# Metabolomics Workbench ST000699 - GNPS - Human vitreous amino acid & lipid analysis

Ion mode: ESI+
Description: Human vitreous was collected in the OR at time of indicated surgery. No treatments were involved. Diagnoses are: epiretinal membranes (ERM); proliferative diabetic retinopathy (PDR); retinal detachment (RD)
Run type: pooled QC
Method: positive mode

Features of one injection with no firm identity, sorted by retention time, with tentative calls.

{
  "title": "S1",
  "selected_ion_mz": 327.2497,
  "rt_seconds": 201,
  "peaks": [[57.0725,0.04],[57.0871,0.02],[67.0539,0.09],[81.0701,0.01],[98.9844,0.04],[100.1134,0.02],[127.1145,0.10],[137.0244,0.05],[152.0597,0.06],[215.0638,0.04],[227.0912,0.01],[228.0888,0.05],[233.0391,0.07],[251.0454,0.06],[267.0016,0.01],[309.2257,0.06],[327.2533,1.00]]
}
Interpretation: Low-mass fragments fit 100.1134 C6H14N+, 81.0701 C6H9+, 67.0539 C5H7+.

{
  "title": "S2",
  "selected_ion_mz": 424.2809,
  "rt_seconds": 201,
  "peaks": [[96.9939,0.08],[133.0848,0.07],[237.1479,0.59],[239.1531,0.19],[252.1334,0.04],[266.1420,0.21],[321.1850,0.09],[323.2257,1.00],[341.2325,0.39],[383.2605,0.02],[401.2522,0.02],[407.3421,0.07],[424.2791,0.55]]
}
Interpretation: Ion formula probably C22H43KNO4+. This ion alone may not settle the call.

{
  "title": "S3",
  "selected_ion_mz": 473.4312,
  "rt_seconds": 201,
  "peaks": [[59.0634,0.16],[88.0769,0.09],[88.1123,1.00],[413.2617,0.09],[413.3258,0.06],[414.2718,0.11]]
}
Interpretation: Low-mass fragments fit 88.1123 C5H14N+, 88.0769 C4H10NO+. Candidate ion formulas, none certain: C27H57N2O4+ 0.29.

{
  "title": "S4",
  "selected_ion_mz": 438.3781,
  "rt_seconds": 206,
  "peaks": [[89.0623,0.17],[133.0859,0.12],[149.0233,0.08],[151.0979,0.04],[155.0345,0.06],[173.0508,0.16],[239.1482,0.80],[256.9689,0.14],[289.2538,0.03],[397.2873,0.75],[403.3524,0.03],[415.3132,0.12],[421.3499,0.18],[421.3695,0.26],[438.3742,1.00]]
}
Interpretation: Ion C23H52NO6+, likely [M+NH4]+ of C23H48O6; structure open.

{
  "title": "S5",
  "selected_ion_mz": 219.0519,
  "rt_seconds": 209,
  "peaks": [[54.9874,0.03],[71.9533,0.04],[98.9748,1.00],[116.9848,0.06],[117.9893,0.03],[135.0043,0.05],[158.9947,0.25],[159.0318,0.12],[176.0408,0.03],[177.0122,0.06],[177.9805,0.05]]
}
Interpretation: Reads as metal adduct ion. (p = 0.60)

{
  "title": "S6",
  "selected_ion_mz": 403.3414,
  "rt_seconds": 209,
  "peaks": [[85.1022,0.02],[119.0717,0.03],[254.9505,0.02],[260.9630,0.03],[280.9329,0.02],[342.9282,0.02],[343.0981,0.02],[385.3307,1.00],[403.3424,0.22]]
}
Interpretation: Mass differences fit H2O to 385.3307. Candidate ion formulas, none certain: C23H47O5+ 0.71; C24H43N4O+ 0.27. If right, neutral C23H46O5, [M+H]+.

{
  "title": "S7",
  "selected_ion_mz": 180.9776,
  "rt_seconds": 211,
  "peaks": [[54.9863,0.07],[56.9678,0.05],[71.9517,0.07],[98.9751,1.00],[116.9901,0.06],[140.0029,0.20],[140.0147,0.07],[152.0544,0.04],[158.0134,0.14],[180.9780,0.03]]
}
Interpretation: Reads as inorganic or metal-containing ion. (p = 0.80)

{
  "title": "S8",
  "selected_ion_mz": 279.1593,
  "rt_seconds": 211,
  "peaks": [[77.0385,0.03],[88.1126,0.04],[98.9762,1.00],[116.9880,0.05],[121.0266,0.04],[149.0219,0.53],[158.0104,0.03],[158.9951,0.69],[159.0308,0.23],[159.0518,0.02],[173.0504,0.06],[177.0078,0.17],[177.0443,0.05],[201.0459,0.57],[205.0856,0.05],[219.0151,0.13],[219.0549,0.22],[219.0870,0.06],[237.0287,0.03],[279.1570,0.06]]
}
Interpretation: Probably not a sample metabolite as such: calcium adduct ion, CaC10H27N2O4+. (p = 0.73)

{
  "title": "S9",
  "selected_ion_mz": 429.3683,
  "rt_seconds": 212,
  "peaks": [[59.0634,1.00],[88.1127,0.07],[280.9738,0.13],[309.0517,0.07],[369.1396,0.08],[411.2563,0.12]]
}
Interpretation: Composition C24H49N2O4+; not identified further. This ion alone may not settle the call.

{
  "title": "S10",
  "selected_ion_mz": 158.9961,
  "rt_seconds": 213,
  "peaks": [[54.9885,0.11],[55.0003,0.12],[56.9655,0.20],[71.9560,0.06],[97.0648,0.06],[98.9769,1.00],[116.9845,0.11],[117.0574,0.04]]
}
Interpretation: Reads as inorganic or metal-containing ion. (p = 0.80)

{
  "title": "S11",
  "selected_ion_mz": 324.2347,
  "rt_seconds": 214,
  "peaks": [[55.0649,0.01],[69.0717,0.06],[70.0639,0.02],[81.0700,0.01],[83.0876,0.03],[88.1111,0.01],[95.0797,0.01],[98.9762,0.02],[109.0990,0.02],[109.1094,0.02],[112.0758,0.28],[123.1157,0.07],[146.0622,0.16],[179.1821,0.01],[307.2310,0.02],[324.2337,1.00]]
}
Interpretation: Ion formula probably C19H34NOS+. (p = 0.51).
Annotated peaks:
70.0639 = C4H8N+
112.0758 = C6H10NO+
123.1157 = C9H15+
146.0622 = C6H12NOS+
324.2337 = C19H34NOS+ (precursor)

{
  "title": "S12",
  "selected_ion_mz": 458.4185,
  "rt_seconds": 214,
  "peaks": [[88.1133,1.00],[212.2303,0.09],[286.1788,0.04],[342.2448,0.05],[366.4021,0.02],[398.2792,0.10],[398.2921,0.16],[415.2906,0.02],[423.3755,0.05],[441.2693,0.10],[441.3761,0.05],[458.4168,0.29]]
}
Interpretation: Low-mass fragments fit 88.1133 C5H14N+. Candidate ion formulas, none certain: C27H56NO4+ 0.16.

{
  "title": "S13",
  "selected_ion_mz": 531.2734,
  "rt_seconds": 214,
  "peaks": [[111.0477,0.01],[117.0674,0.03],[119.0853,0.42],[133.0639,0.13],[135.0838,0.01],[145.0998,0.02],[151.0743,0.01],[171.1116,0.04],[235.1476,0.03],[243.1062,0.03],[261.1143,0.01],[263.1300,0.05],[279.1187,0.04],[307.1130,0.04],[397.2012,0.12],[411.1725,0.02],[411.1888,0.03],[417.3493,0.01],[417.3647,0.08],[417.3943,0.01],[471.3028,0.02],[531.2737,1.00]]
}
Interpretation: Ion formula probably C33H39O6+. This ion alone may not settle the call. (p = 0.87).
Annotated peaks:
119.0853 = C9H11+
133.0639 = C9H9O+
145.0998 = C11H13+
235.1476 = C18H19+
279.1187 = C22H15+
397.2012 = C24H29O5+
531.2737 = C33H39O6+ (precursor)

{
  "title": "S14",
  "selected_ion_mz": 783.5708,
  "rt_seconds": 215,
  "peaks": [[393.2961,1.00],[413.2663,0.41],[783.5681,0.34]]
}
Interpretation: Ion C46H80NaO8+, likely [M+Na]+ of C46H80O8; structure open. (p = 0.83)

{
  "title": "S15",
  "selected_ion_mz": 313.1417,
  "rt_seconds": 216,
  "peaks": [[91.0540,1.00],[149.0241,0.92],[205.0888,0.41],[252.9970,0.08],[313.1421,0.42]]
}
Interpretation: Likely Benzyl butyl phthalate, CCCCOC(=O)c1ccccc1C(=O)OCc1ccccc1 or a close isomer (C19H20O4, [M+H]+). Likely class: Benzene and substituted derivatives. (p = 0.81).
Candidates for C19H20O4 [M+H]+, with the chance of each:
Benzyl butyl phthalate, CCCCOC(=O)c1ccccc1C(=O)OCc1ccccc1, p=0.45
none of these, p=0.55
Annotated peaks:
91.0540 = C7H7+
149.0241 = C8H5O3+
313.1421 = C19H21O4+ (precursor)

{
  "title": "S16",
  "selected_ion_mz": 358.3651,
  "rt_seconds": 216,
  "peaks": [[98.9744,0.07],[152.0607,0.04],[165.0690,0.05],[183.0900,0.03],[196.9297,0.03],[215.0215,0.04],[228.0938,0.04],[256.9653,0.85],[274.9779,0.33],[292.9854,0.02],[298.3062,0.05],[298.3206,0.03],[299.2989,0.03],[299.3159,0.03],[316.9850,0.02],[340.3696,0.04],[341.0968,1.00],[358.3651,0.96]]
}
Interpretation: Ion formula probably C22H48NO2+. Some main peaks are unassigned, so the spectrum may be mixed.
